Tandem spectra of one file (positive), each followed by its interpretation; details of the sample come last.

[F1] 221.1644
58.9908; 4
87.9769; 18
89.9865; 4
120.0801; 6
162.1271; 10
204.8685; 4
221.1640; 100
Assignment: Reads as inorganic or metal-containing ion. A better scan would help confirm this. Confidence 0.78. RT 342 s.

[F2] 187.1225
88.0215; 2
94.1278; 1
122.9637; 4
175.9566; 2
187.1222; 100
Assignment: Best ion formula, uncertain: C12H15N2+. This ion alone may not settle the call. RT 342 s.

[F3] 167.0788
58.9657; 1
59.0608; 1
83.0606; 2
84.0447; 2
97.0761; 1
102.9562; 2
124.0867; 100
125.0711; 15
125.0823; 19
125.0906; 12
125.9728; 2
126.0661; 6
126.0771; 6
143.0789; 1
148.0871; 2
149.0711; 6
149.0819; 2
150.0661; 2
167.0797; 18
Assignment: No confident formula. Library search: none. RT 342 s.

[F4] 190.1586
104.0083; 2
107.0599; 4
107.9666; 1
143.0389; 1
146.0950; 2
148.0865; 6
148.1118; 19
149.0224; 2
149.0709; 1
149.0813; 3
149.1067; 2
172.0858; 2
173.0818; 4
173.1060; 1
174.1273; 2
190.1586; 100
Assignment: Mass differences fit C3H6 to 148.1118. The ion is C13H20N+. A better scan would help confirm this. RT 343 s.

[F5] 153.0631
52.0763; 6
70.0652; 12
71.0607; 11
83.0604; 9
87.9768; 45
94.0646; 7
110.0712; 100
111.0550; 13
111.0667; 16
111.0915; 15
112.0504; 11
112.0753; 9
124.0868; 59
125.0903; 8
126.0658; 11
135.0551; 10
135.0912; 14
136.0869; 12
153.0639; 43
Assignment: No confident formula. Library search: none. RT 343 s.

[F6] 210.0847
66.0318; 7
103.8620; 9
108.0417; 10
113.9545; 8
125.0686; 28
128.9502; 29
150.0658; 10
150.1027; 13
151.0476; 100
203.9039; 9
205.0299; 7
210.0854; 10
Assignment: Assigned ions: 151.0476 C5H8N2NaO2+, 125.0686 C4H10N2NaO+. Best ion formula, uncertain: C7H13N3NaO3+. Confidence 0.63. RT 344 s.

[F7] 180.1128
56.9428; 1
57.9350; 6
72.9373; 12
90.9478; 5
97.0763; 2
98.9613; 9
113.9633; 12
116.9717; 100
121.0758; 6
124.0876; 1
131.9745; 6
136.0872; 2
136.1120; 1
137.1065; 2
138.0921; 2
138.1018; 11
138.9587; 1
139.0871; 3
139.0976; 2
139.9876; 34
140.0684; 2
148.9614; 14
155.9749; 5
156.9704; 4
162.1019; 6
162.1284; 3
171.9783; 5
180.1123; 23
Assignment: Mass differences fit C2H2O to 138.1018. Best ion formula, uncertain: C9H14N3O+. A better scan would help confirm this. Some main peaks are unassigned, so the spectrum may be mixed. RT 345 s.

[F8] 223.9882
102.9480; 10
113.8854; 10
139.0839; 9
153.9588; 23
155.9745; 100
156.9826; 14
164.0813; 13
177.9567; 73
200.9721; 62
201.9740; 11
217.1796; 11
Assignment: Reads as inorganic or metal-containing ion. Confidence 0.80. RT 346 s.

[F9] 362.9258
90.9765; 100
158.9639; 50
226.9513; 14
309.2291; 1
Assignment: Probably not a sample metabolite as such: salt cluster ion, C5H5O10Na6+. Confidence 0.94. RT 347 s.

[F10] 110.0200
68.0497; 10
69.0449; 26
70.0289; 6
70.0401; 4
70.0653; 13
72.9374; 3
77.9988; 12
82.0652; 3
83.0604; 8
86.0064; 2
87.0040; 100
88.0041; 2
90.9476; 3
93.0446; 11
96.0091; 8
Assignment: No confident formula. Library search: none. RT 348 s.

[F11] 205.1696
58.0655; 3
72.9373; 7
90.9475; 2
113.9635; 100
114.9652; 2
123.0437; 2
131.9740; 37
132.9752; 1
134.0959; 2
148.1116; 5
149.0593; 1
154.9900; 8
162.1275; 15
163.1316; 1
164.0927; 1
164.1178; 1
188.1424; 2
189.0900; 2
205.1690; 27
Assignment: The ion is C13H21N2+. A better scan would help confirm this. Some main peaks are unassigned, so the spectrum may be mixed. RT 348 s.

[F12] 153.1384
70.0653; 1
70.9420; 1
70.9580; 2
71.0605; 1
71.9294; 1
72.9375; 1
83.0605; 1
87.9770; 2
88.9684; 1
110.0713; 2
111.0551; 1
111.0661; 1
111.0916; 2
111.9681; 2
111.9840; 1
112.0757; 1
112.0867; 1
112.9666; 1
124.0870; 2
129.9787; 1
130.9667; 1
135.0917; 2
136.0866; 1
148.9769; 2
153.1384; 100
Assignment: Mass differences fit C3H6 to 111.0916. The ion is C9H17N2+. A better scan would help confirm this. RT 348 s.

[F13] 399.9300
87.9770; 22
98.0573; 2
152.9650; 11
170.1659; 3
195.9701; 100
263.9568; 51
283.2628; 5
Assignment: Reads as inorganic or metal-containing ion. Confidence 0.80. RT 348 s.

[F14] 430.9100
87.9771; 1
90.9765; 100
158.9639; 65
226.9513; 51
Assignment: Reads as inorganic or metal-containing ion. Confidence 0.80. RT 348 s.

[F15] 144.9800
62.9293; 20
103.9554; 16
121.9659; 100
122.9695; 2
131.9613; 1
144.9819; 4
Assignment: Reads as inorganic or metal-containing ion. A better scan would help confirm this. Confidence 0.78. RT 349 s.

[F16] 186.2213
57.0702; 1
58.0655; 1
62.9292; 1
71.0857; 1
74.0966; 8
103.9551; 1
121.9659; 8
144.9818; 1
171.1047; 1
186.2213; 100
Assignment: Main product ions: 74.0966 C4H12N+, 71.0857 C5H11+, 58.0655 C3H8N+. Best ion formula, uncertain: C12H28N+. RT 350 s.

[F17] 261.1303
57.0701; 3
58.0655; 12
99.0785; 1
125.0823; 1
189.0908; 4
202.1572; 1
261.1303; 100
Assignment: Best ion formula, uncertain: C10H22NaO6+. This ion alone may not settle the call. RT 350 s.

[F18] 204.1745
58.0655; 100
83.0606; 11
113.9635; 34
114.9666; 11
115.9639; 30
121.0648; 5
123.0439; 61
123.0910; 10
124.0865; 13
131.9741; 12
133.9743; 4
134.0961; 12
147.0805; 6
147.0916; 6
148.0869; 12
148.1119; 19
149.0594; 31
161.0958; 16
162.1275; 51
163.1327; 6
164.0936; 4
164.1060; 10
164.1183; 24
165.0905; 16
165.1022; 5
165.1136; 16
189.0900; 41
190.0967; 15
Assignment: Mass differences fit C3H6 to 162.1275, C4H8 to 148.1119. Assigned ions: 162.1275 C11H16N+, 148.1119 C10H14N+, 58.0655 C3H8N+. Best ion formula, uncertain: C14H22N+. Some main peaks are unassigned, so the spectrum may be mixed. RT 350 s.

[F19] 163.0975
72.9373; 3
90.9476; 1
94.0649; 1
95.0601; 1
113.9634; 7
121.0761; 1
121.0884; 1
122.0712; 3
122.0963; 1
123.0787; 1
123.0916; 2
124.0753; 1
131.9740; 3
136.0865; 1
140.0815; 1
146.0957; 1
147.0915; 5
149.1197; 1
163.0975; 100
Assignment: Mass differences fit HCN to 136.0865. Best ion formula, uncertain: C8H11N4+. RT 350 s.

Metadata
Mass spectrometer: Q Exactive
Run type: blank
Method: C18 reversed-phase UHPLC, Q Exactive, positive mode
Data set: SEED - Rat Cecum
Repository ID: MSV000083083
